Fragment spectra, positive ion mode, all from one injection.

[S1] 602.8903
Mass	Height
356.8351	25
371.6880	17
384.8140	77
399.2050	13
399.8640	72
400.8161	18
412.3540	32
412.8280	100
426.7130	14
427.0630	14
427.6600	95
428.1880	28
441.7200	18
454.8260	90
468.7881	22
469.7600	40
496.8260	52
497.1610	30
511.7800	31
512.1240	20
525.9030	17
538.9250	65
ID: Likely inorganic or metal-containing ion. Confidence 0.65. Eluted at 3179 s.

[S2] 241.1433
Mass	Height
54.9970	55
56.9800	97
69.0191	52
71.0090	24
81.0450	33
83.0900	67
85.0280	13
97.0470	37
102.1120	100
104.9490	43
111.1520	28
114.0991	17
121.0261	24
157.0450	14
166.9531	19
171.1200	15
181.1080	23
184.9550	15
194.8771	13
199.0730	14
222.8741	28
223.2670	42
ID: No confident formula. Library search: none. Eluted at 3179 s.

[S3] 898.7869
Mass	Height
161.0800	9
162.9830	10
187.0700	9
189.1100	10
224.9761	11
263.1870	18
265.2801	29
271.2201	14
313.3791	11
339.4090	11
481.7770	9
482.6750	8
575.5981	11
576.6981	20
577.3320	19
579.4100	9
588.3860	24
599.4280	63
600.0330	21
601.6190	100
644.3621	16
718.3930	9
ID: Tentative composition C57H104NO6+. Some main peaks are unassigned, so the spectrum may be mixed. Eluted at 3179 s.

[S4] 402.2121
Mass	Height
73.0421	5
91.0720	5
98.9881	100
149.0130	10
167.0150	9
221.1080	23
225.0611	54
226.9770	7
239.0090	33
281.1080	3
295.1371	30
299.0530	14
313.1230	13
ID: Likely siloxane background ion. A better scan would help confirm this. Confidence 0.93. Eluted at 3179 s.

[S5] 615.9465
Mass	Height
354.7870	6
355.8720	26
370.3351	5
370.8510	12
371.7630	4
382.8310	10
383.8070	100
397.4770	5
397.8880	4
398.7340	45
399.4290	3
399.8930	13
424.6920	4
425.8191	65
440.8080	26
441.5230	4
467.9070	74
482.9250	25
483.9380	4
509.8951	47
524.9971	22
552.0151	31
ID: Likely inorganic or metal-containing ion. Confidence 0.65. Eluted at 3179 s.

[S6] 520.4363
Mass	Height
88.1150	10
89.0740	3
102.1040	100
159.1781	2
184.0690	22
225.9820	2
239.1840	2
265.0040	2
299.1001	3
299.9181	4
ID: Tentative composition C32H58NO4+. Confidence 0.54. Eluted at 3180 s.

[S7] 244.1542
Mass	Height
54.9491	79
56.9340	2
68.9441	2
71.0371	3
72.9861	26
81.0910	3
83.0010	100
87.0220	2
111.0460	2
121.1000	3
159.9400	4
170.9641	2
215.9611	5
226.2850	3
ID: Tentative composition C12H22NO4+. A better scan would help confirm this. Eluted at 3180 s.

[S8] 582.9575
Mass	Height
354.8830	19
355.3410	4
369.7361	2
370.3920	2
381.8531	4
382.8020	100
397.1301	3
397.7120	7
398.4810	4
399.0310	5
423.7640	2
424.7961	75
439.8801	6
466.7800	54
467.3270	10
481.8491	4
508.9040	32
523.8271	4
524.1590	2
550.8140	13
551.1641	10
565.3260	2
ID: Likely inorganic or metal-containing ion. Confidence 0.65. Eluted at 3180 s.

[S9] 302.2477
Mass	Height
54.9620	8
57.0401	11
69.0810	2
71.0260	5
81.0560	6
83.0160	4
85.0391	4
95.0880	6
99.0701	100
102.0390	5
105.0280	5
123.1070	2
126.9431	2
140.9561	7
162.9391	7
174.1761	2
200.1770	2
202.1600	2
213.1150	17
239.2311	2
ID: Tentative composition C20H32NO+. Some main peaks are unassigned, so the spectrum may be mixed. Eluted at 3180 s.

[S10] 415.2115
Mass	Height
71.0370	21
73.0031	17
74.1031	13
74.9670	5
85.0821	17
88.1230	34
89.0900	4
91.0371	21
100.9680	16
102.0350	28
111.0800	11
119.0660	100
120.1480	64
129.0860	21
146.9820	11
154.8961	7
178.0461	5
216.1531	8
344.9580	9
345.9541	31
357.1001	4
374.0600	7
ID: Tentative composition C24H31O6+. A better scan would help confirm this. Some main peaks are unassigned, so the spectrum may be mixed. Eluted at 3180 s.

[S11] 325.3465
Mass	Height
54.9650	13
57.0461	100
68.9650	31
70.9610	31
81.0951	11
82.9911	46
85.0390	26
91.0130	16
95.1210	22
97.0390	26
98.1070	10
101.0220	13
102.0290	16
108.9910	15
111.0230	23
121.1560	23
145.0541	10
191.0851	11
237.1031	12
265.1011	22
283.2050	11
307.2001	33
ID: No confident formula. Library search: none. Eluted at 3180 s.

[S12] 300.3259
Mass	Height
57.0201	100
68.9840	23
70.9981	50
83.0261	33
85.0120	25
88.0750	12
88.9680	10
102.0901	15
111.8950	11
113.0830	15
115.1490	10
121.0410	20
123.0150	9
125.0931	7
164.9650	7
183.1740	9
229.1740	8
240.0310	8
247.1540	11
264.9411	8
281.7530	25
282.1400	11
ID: Tentative composition C19H42NO+. Eluted at 3180 s.

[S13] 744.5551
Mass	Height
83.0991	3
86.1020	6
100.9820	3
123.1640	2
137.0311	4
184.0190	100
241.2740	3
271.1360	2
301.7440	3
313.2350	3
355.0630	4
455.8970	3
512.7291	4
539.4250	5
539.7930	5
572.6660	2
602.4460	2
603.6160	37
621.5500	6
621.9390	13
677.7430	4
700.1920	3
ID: Tentative composition C41H79NO8P+. A better scan would help confirm this. Some main peaks are unassigned, so the spectrum may be mixed. Eluted at 3180 s.

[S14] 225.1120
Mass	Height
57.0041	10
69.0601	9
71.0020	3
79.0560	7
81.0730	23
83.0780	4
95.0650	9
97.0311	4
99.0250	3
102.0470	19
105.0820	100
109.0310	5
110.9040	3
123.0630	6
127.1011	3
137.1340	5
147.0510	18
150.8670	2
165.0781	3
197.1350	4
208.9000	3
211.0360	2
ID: The ion is C12H17O4+. A better scan would help confirm this. Eluted at 3181 s.

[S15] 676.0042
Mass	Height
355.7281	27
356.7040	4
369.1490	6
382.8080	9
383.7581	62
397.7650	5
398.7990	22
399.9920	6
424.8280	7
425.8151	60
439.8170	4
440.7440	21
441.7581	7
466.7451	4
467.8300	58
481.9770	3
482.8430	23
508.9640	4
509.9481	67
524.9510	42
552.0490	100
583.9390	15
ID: Likely inorganic or metal-containing ion. Confidence 0.65. Eluted at 3181 s.

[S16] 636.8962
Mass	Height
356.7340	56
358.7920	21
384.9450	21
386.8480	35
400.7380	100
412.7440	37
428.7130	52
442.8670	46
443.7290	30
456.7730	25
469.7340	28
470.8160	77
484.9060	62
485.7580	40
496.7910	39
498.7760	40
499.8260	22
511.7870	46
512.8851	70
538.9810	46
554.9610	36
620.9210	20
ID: Likely inorganic or metal-containing ion. Confidence 0.65. Eluted at 3181 s.

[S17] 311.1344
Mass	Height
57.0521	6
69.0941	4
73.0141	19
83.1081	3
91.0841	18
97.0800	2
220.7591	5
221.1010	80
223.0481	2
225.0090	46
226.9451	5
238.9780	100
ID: Likely siloxane background ion. A better scan would help confirm this. Confidence 0.93. Eluted at 3181 s.

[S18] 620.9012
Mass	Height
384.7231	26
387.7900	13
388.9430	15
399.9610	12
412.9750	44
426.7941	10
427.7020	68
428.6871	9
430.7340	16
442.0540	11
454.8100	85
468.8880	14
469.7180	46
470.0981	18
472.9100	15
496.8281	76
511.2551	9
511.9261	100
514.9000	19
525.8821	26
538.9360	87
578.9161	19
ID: Likely inorganic or metal-containing ion. Confidence 0.65. Eluted at 3181 s.

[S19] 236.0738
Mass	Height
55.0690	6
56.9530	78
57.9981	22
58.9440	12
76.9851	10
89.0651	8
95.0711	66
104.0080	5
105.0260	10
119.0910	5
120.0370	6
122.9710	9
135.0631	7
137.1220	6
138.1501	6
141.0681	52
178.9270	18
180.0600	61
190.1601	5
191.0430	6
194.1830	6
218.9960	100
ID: Tentative composition C12H14NO2S+. A better scan would help confirm this. Some main peaks are unassigned, so the spectrum may be mixed. Eluted at 3181 s.

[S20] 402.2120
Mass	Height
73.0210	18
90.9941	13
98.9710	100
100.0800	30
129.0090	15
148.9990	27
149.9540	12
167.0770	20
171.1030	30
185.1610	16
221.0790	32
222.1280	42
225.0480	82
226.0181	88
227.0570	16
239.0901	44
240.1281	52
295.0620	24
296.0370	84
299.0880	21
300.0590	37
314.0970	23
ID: Likely siloxane background ion. A better scan would help confirm this. Confidence 0.93. Eluted at 3181 s.

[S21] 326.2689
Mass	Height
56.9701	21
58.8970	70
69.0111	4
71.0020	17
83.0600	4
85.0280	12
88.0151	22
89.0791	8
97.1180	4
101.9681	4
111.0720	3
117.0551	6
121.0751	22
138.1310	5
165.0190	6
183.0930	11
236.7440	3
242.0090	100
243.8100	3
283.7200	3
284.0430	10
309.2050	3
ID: Tentative composition C19H36NO3+. Some main peaks are unassigned, so the spectrum may be mixed. Eluted at 3181 s.

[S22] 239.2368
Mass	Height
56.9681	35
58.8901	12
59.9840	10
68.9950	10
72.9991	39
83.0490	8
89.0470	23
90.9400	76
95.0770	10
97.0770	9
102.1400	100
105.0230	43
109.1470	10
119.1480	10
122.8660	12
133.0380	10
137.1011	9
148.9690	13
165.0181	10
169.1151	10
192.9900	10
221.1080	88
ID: No confident formula. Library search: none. Eluted at 3182 s.

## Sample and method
Species: Homo sapiens
Acquired on: Orbitrap Eclipse
Material: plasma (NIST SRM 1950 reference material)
Method: MS/MS in quadrupole linear ion trap
Data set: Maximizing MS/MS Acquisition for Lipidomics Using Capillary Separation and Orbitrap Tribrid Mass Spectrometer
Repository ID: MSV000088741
